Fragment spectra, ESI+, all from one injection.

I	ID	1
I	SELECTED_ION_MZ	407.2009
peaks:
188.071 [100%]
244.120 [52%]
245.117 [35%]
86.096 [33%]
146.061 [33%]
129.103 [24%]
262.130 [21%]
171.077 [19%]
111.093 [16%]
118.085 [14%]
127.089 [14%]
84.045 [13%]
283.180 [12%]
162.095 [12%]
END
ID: By mass alone: 171.077 C7H11N2O3+, 129.103 C6H13N2O+, 111.093 C6H11N2+, 86.096 C5H12N+, 84.045 C4H6NO+. RT 2.2 min.

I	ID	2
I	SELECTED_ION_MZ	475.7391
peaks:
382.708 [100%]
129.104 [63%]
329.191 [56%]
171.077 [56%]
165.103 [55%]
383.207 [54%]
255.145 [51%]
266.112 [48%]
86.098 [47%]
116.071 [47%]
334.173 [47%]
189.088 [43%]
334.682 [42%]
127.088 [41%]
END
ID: By mass alone: 171.077 C7H11N2O3+, 127.088 C6H11N2O+, 116.071 C5H10NO2+. RT 2.2 min.

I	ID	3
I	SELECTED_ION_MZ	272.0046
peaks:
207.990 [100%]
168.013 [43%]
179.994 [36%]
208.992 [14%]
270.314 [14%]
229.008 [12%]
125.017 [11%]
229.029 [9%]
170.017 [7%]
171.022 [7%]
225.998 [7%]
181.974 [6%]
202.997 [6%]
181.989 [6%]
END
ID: Ion formula probably C10H10NO4S2+. RT 2.6 min.
Assigned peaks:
179.994 C8H6NS2+ loss of C2H4O4
181.974 C7H4NOS2+ loss of C3H6O3
207.990 C9H6NOS2+ loss of CH2O2 + H2O
Candidates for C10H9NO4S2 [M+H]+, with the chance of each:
2-[(1,1-dioxo-1,2-benzothiazol-3-yl)sulfanyl]propanoic acid, CC(SC1=NS(=O)(=O)c2ccccc21)C(=O)O 22%
not listed 78%

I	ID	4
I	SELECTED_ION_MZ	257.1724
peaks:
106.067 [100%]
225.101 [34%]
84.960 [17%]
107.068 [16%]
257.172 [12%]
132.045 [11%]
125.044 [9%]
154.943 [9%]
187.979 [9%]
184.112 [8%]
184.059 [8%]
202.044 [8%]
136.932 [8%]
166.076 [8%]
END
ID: No confident match or formula. RT 2.8 min.

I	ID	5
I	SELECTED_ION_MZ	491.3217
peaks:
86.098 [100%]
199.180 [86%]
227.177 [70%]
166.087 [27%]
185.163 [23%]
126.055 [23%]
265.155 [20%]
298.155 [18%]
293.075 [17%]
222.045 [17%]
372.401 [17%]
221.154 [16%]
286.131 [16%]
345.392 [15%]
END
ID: Ion formula probably C26H43N4O5+. RT 3.0 min.

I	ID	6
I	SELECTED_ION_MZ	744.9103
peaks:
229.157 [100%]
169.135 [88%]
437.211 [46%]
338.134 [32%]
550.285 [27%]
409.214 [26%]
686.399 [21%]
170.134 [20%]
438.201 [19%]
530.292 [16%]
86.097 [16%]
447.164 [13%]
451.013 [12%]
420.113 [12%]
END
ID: By mass alone: 169.135 C9H17N2O+, 86.097 C5H12N+. RT 3.4 min.

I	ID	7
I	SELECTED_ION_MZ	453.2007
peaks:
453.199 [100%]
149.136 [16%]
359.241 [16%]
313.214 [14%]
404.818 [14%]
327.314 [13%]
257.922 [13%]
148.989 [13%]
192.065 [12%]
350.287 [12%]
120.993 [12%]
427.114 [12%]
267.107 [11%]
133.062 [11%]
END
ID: Ion formula probably C23H30N2NaO6+. This ion alone may not settle the call. RT 4.2 min.

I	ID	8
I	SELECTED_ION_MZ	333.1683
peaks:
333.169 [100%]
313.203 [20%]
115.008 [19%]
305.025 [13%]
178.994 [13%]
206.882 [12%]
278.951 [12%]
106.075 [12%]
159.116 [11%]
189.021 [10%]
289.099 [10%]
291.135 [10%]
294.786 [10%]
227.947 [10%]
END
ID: Ion formula probably C17H26NaO5+. This ion alone may not settle the call. Some main peaks are unassigned, so the spectrum may be mixed. RT 5.1 min.

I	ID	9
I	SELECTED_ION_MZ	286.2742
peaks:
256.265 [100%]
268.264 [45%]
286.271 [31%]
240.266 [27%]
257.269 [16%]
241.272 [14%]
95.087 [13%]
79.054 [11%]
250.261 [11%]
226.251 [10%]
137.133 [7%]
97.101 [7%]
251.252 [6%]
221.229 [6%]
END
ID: Ion C17H36NO2+, likely [M+H]+ of C17H35NO2; structure open. RT 5.2 min.
Assigned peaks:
79.054 C6H7+
95.087 C7H11+ loss of C10H25NO2
97.101 C7H13+ loss of C10H23NO2
137.133 C10H17+ loss of C7H19NO2
221.229 C16H29+ loss of CH7NO2
256.265 C16H34NO+ loss of CH2O
268.264 C17H34NO+ loss of H2O

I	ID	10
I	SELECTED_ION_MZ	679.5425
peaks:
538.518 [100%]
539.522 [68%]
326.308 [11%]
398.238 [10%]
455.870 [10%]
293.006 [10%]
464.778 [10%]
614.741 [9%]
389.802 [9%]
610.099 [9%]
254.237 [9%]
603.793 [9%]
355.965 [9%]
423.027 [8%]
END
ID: Unassigned. RT 5.4 min.

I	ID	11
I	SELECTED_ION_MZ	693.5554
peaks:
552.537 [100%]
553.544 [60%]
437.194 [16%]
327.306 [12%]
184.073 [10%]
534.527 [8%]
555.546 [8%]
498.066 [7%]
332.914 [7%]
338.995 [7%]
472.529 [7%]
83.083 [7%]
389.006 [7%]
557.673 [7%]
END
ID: Ion formula probably C37H78N2O7P+. RT 5.6 min.
Assigned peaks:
184.073 C5H15NO4P+
327.306 C24H39+
534.527 C35H68NO2+ loss of C2H10NO5P
552.537 C35H70NO3+ loss of C2H8NO4P

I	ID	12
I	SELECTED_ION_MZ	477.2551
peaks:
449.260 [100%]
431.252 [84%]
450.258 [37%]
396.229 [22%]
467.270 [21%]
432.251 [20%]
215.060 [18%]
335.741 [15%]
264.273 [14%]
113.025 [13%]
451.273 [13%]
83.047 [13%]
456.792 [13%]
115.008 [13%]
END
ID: Precursor loses CH2O2 to 431.252. RT 5.8 min.

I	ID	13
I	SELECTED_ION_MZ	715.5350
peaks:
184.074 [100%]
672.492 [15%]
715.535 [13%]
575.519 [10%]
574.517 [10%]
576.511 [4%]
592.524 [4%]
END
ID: Ion formula probably C37H77N2NaO7P+. This ion alone may not settle the call. RT 6.2 min.
Assigned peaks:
574.517 C35H69NNaO3+ loss of C2H8NO4P
715.535 precursor

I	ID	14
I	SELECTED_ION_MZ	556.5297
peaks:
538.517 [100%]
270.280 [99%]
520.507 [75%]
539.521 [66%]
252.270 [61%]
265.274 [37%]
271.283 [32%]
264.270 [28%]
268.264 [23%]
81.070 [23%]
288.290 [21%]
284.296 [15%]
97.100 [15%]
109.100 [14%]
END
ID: Composition C34H70NO4+; not identified further. This scan alone may not settle the call. RT 6.5 min.

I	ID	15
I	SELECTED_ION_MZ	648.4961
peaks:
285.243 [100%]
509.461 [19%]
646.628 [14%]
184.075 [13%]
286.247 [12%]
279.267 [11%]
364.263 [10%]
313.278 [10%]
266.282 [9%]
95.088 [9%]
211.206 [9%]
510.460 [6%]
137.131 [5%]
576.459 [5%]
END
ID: Ion C35H71NO7P+, likely [M+H]+ of C35H70NO7P; structure open. Class: Glycerophospholipids. RT 6.8 min.
Assigned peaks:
184.075 C5H15NO4P+
211.206 C14H27O+
285.243 C17H33O3+
364.263 C18H39NO4P+
509.461 C32H61O4+ loss of C3H10NO3P
576.459 C35H63NO3P+ loss of H8O4

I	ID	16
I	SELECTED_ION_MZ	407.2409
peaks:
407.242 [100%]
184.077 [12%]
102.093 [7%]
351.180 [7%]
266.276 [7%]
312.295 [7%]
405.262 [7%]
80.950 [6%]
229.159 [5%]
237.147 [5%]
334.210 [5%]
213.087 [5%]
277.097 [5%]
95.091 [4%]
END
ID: Precursor loses C4H8 to 351.180. By mass alone: 102.093 C5H12NO+. RT 6.9 min.

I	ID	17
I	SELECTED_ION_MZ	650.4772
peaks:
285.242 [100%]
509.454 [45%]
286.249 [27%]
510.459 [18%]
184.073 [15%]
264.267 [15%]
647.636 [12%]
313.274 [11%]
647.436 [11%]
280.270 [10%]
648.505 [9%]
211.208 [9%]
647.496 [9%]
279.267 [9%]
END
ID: Ion formula probably C34H69NO8P+. RT 6.9 min.
Assigned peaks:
184.073 C9H12O4+•
285.242 C17H33O3+
313.274 C19H37O3+

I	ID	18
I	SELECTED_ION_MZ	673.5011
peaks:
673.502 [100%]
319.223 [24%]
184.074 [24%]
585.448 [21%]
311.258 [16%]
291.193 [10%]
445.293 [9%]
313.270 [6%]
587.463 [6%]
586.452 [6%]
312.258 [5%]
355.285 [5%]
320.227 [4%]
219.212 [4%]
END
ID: Unknown. RT 6.9 min.

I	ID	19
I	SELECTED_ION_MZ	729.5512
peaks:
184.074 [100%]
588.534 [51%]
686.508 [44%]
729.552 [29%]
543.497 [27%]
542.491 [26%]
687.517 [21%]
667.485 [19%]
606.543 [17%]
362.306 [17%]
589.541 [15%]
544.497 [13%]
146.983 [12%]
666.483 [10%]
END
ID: Ion formula probably C38H79N2NaO7P+. This ion alone may not settle the call. RT 7.0 min.
Assigned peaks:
146.983 C2H5NaO4P+
588.534 C36H71NNaO3+ loss of C2H8NO4P
606.543 C36H73NNaO4+ loss of C2H6NO3P
729.552 precursor

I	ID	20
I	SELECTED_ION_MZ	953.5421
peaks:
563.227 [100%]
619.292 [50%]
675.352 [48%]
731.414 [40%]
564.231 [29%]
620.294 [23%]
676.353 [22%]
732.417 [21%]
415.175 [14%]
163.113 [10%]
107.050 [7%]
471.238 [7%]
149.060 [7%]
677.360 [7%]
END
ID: By mass alone: 163.113 C11H15O+, 107.050 C7H7O+. RT 7.0 min.

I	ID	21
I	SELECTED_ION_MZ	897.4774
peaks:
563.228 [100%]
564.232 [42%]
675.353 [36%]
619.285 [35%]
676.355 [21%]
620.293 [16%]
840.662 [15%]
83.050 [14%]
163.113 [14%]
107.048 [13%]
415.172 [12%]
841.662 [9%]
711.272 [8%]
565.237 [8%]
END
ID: By mass alone: 163.113 C11H15O+, 83.050 C5H7O+. RT 7.0 min.

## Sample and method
Source: Bacteroides dorei
Acquired on: maXis
Study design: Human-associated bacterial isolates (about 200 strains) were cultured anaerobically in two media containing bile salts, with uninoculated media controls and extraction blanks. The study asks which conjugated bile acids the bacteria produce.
Material: bacterial culture
Time: 72 h anaerobic incubation
Strain: Bacteroides dorei 5_1_36/D4
Method: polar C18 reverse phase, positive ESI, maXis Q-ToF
Medium: fecal culture medium with bile salts
Extract: methanol
Project: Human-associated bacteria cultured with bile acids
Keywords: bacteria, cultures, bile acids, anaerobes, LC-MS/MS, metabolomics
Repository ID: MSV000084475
